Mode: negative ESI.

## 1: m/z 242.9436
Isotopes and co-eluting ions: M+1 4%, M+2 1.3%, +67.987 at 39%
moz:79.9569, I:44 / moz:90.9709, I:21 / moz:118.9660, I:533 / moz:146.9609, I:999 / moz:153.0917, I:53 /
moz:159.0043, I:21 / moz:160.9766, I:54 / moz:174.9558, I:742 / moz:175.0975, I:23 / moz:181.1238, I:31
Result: Reads as inorganic or metal-containing ion. (p = 0.80). Elutes at 499 s. CE 35.

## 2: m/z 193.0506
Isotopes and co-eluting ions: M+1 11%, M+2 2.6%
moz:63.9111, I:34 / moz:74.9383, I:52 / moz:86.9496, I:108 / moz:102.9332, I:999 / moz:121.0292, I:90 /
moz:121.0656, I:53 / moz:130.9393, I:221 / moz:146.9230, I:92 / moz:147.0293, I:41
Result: Tentative composition C10H9O4-. Much of the strong signal is not assigned to this ion. Elutes at 499 s. CE 35.

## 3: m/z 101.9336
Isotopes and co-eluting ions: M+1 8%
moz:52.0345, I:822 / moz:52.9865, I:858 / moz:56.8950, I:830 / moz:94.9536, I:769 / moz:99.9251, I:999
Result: Reads as inorganic or metal-containing ion. (p = 0.65). Elutes at 500 s. CE 35.

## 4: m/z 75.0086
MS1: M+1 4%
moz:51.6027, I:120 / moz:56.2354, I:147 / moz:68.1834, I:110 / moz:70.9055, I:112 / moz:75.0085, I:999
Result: Composition C2H3O3-; not identified further. Possibly formed in the source. Elutes at 500 s. CE 35.

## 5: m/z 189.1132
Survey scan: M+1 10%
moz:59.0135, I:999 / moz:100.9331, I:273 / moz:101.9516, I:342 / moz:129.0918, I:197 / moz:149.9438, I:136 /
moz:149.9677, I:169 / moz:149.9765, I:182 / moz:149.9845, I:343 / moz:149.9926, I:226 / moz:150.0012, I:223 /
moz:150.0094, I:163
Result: Composition C9H17O4-; not identified further. Much of the strong signal is not assigned to this ion. Elutes at 500 s. CE 35.

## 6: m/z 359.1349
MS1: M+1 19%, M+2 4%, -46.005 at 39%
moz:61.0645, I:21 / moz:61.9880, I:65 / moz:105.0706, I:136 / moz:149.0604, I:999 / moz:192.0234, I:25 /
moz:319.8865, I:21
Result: Composition C16H23O9-; not identified further. A better scan would help confirm this. (p = 0.93). Elutes at 501 s. CE 35.
Fragment ions: m/z 149.0604 C9H9O2- | m/z 105.0706 C8H9-

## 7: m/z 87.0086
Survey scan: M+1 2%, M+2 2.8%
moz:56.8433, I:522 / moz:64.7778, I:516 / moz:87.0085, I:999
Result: Composition C3H3O3-; not identified further. Possibly formed in the source. Much of the strong signal is not assigned to this ion. Elutes at 503 s. CE 35.

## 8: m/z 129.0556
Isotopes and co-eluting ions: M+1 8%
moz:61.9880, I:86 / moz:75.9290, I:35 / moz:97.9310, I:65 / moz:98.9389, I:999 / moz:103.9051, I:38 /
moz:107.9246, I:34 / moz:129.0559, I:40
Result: Tentative composition C6H9O3-. A better scan would help confirm this. Much of the strong signal is not assigned to this ion. Elutes at 503 s. CE 35.

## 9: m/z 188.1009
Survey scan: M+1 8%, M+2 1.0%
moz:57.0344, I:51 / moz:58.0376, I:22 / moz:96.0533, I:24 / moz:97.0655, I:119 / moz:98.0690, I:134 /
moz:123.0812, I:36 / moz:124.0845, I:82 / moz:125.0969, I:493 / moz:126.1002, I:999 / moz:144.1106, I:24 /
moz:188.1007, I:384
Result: Composition C9H15O4-; not identified further. The selected precursor is its M+1 isotope peak. Elutes at 504 s. CE 35.

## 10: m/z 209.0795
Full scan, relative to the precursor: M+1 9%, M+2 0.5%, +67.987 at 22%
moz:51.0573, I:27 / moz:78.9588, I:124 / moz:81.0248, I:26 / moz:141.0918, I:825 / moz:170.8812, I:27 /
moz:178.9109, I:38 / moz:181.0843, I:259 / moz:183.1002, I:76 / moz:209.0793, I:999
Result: C9H14NaO4-; most likely C9H16O4 as [M+Na-2H]-. No structure assigned. Another ion of the same compound would help confirm this. (p = 0.89). Elutes at 504 s. CE 35.
Fragment ions: m/z 209.0793 C9H14NaO4- (precursor) | m/z 181.0843 C8H14NaO3- | m/z 141.0918 C8H13O2-

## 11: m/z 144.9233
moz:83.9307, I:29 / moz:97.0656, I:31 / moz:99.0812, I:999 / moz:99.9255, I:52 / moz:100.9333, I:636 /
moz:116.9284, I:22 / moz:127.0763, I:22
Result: Reads as inorganic or metal-containing ion. (p = 0.80) The spectrum may be mixed. Elutes at 505 s. CE 35.

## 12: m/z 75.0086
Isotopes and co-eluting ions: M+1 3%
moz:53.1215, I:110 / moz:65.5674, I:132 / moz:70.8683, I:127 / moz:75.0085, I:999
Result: Composition C2H3O3-; not identified further. Possibly formed in the source. Elutes at 505 s. CE 35.

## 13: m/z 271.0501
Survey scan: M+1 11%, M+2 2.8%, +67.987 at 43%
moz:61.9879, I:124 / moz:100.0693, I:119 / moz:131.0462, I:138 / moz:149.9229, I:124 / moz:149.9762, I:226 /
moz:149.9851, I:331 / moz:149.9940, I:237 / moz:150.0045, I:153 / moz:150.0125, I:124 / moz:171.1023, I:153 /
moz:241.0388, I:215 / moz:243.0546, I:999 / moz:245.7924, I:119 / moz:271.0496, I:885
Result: Ranked ion formulas (unconfirmed): C9H11N4O4S-, score 0.11. Losses from the precursor: CO to 243.0546, CH2O to 241.0388. Elutes at 505 s. CE 35.

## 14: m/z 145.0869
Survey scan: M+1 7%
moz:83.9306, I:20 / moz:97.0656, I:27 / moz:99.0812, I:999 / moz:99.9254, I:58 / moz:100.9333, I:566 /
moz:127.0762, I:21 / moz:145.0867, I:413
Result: Losses from the precursor: CH2O2 to 99.0812. Elutes at 506 s. CE 35.

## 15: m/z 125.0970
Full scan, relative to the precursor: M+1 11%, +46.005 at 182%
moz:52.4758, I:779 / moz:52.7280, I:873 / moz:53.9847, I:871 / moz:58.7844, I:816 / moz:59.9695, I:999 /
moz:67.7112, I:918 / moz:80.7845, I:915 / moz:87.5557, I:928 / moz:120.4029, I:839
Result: Composition C8H13O-; not identified further. Possibly formed in the source. Much of the strong signal is not assigned to this ion. Elutes at 506 s. CE 35.

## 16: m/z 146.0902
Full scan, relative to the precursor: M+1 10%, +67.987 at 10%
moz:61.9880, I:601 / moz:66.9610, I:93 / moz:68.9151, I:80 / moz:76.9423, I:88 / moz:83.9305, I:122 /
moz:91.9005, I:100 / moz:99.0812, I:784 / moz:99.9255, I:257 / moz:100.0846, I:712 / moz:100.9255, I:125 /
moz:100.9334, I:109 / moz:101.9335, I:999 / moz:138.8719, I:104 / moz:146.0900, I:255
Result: Losses from the precursor: CH2O2 to 100.0846. Elutes at 508 s. CE 35.

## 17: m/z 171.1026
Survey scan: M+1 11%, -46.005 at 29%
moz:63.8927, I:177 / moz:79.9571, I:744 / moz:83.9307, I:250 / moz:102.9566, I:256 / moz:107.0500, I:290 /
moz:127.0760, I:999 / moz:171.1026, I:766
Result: Tentative composition C9H15O3-. Elutes at 508 s. CE 35.

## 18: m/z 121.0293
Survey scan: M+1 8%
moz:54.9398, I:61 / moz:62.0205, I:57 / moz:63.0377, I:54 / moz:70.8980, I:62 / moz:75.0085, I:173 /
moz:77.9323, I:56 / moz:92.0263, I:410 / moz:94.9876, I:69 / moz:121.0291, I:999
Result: Tentative composition C7H5O2-. Elutes at 508 s. CE 35.

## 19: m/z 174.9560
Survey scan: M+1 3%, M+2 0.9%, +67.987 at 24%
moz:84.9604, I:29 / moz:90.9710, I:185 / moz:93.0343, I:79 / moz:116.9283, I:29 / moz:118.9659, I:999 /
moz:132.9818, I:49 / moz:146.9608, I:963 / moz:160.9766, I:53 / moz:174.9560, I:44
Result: Likely calcium adduct ion: CaC3H3O6-. (p = 0.89). Elutes at 509 s. CE 35.

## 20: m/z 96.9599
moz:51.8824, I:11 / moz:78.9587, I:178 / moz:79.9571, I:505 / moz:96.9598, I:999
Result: Composition HO4S-; not identified further. Possibly formed in the source. (p = 0.94). Elutes at 510 s. CE 35.

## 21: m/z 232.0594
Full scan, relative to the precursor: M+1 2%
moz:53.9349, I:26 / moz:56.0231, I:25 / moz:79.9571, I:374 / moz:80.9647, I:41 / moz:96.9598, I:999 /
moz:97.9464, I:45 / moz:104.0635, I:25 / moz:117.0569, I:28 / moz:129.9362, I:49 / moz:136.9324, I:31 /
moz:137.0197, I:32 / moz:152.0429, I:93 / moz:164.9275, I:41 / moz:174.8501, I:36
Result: Reads as inorganic or metal-containing ion. (p = 0.80). Elutes at 510 s. CE 35.

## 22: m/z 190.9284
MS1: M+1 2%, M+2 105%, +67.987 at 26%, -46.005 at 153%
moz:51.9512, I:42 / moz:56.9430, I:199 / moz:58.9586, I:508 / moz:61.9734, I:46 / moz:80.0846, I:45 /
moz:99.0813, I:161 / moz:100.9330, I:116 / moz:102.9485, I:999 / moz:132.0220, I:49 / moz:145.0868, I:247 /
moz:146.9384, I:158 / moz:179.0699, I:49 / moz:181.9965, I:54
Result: Reads as inorganic or metal-containing ion. (p = 0.80). Elutes at 512 s. CE 35.

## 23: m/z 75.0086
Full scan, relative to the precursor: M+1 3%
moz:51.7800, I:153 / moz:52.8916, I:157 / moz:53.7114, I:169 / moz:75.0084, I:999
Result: Composition C2H3O3-; not identified further. Possibly formed in the source. Elutes at 512 s. CE 35.

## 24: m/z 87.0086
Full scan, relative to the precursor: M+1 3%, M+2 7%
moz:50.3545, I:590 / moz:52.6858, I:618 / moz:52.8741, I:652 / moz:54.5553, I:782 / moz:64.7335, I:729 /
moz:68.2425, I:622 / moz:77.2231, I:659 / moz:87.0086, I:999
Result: Composition C3H3O3-; not identified further. Possibly formed in the source. Much of the strong signal is not assigned to this ion. Elutes at 513 s. CE 35.

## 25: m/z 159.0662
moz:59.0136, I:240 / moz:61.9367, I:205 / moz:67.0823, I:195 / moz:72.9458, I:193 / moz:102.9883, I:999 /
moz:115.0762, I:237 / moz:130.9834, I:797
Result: Tentative composition C7H11O4-. Much of the strong signal is not assigned to this ion. The spectrum may be mixed. Elutes at 514 s. CE 35.

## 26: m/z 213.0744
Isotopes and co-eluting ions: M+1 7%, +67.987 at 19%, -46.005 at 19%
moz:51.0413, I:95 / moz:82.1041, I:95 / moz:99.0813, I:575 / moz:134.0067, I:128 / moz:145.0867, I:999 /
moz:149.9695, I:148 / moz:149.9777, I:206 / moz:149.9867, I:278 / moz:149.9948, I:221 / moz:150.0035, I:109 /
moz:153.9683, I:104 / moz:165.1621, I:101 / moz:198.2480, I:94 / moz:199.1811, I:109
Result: Not annotated. Elutes at 514 s. CE 35.

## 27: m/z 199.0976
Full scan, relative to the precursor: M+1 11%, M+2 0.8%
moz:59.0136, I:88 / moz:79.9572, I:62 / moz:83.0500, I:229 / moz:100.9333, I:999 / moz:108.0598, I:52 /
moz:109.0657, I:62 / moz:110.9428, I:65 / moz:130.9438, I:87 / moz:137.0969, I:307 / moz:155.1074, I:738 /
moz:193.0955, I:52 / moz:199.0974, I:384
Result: C10H15O4-; most likely C10H16O4 as [M-H]-. No structure assigned. (p = 0.84). Elutes at 515 s. CE 35.
Fragment ions: m/z 199.0974 C10H15O4- (precursor) | m/z 155.1074 C9H15O2- | m/z 137.0969 C9H13O- | m/z 109.0657 C7H9O- | m/z 83.0500 C5H7O- | m/z 59.0136 C2H3O2-
Possible structures for C10H16O4 [M-H]- (probability): 5-Pentyltetrahydro-2-oxo-3-furancarboxylic acid, CCCCCC1CC(C(=O)O)C(=O)O1, p=0.13 | Camphoric acid, CC1(C(=O)O)CCC(C(=O)O)C1(C)C, p=0.03 | 2-[1-(carboxymethyl)cyclohexyl]acetic acid, O=C(O)CC1(CC(=O)O)CCCCC1, p=0.03 | something else, p=0.81

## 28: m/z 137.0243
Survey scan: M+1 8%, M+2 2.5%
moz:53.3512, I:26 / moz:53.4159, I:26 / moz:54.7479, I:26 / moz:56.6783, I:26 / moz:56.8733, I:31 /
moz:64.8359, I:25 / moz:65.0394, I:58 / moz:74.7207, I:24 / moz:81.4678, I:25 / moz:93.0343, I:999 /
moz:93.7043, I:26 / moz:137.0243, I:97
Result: C7H5O3-; most likely C7H6O3 as [M-H]-. No structure assigned. (p = 0.91). Elutes at 517 s. CE 35.
Fragment ions: m/z 137.0243 C7H5O3- (precursor) | m/z 93.0343 C6H5O- | m/z 65.0394 C5H5-
Possible structures for C7H6O3 [M-H]- (probability): Salicylic acid, O=C(O)c1ccccc1O, p=0.39 | 4-Hydroxybenzoic acid, O=C(O)c1ccc(O)cc1, p=0.13 | 5-oxocyclohexa-1,3-diene-1-carboxylic acid, O=C1C=CC=C(C(=O)O)C1, p=0.04 | something else, p=0.44

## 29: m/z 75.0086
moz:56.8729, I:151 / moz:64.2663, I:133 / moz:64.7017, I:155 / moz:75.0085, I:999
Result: Composition C2H3O3-; not identified further. Possibly formed in the source. Elutes at 518 s. CE 35.

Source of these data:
Organism: Homo sapiens
Acquired on: Thermo Fusion Tribrid Orbitrap
Material: colon biopsy
Treatment: none (non-IBD control)
Clinical group: non-IBD control
Sample: factor: Control; chromatography: Reversed phase; ACQUITY UPLC CSH C18 (100 x 1 mm, 1.7 um)
Title: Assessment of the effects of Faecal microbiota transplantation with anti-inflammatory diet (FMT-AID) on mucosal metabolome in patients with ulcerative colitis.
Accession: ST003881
